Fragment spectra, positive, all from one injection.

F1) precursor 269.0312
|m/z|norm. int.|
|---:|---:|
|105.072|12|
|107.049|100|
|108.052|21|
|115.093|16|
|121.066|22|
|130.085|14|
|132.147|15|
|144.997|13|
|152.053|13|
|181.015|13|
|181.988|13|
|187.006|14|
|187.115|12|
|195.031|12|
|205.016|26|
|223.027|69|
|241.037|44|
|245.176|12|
Ranked ion formulas (unconfirmed): C11H10ClN2O4+ (score 0.20, explains 55%). Precursor loses CO to 241.037, CH2O2 + H2O to 205.016, C2H2O3 to 195.031. Observed at 174 s.

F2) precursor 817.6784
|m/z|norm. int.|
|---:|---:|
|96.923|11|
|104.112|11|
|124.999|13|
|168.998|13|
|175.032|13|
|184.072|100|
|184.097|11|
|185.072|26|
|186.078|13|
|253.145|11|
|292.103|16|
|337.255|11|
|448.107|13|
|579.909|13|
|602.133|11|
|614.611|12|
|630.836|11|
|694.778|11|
A weak lead: PC O-38:2, C46H90NO7P, [M+NH4]+. Observed at 302 s.

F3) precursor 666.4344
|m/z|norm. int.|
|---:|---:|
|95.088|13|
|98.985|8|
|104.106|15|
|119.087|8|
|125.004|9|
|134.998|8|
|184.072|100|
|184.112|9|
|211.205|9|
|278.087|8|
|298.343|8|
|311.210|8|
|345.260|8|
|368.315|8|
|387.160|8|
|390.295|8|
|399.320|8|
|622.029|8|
Main product ions: 184.112 C13H14N+, 104.106 C5H14NO+. Ion C33H65NO10P+, likely [M+H]+ of C33H64NO10P; structure open. Class: Glycerophospholipids. Estimated probability 0.73. Observed at 420 s.

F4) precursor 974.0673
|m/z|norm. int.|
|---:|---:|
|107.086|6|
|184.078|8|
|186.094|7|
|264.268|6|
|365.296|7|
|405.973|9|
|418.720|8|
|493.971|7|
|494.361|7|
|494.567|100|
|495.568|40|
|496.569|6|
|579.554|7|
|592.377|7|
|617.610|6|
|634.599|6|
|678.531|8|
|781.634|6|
Fragments with one fitting formula: 107.086 C8H11+. Observed at 548 s.

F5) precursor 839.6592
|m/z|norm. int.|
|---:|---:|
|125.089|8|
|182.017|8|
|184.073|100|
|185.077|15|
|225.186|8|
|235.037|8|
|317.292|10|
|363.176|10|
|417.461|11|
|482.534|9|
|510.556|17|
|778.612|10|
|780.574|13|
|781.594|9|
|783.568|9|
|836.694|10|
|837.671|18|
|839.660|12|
Ion formula probably C48H92N2O7P+. Another ion of the same compound would help confirm this. Estimated probability 0.58. Observed at 593 s.

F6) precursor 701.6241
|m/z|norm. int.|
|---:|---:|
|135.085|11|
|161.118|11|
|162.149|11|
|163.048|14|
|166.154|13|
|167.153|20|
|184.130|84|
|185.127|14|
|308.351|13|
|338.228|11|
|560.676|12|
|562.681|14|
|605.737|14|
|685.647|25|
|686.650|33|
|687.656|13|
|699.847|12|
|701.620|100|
Fragments with one fitting formula: 162.149 C8H20NO2+, 161.118 C8H17O3+. Observed at 660 s.

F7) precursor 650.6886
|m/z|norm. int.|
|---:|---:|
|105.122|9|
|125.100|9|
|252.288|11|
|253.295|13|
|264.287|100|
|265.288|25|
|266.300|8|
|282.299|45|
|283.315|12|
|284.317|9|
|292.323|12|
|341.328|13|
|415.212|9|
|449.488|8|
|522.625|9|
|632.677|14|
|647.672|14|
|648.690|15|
Precursor loses H2O to 632.677. Observed at 668 s.

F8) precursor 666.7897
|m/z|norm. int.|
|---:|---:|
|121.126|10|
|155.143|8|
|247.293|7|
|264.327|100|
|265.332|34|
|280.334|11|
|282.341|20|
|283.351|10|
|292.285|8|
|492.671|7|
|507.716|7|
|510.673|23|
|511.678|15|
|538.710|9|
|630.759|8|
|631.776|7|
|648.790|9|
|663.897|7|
Fragments with one fitting formula: 155.143 C10H19O+. Observed at 688 s.

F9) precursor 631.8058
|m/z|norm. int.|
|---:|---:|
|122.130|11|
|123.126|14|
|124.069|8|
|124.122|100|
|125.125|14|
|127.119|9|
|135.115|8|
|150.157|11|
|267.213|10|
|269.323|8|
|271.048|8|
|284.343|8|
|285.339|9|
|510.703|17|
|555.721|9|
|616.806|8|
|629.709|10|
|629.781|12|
Unassigned. Observed at 736 s.

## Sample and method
Organism listed for the study: Pseudomonas aeruginosa group
Mass spectrometer: maXis
Study design: Sputum samples from people with cystic fibrosis, healthy controls and a control group were grown in artificial media mimicking the CF lung at different pH values. The design tests how medium pH affects the metabolome of the resulting cultures. Raw sputum samples are also included.
Setting: pH 7
Material: sputum culture in artificial CF medium
Project: WinCF pH Experiments
Tags: cystic fibrosis
